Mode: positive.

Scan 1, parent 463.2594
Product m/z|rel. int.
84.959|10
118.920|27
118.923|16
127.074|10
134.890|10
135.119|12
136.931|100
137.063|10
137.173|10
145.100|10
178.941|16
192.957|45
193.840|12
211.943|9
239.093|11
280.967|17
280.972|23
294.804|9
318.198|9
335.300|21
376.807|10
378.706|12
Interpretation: Likely multiply charged ion. This ion alone may not settle the call. Confidence 0.90. The spectrum may be mixed. Elutes at 821 s. Energy setting: 15.

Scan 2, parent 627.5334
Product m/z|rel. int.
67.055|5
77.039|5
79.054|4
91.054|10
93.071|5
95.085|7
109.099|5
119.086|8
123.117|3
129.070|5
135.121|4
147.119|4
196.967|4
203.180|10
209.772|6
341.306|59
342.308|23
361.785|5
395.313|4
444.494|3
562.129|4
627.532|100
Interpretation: Best ion formula, uncertain: C41H71O4+. Elutes at 819 s. Energy setting: 15.
Peak assignments: 67.055 C5H7+ | 77.039 C6H5+ | 79.054 C6H7+ | 91.054 C7H7+ | 93.071 C7H9+ | 95.085 C7H11+ | 119.086 C9H11+ | 123.117 C9H15+ | 129.070 C10H9+ | 203.180 C15H23+ | 341.306 C21H41O3+ | 395.313 C24H43O4+ | 627.532 C41H71O4+ (precursor)

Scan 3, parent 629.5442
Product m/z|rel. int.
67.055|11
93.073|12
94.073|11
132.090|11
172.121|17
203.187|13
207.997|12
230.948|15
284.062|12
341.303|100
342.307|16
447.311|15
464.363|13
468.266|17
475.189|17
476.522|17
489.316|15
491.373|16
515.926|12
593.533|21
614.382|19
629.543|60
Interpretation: Not annotated. Elutes at 821 s. Energy setting: 15.

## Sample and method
Acquired on: Waters SYNAPT G2-S
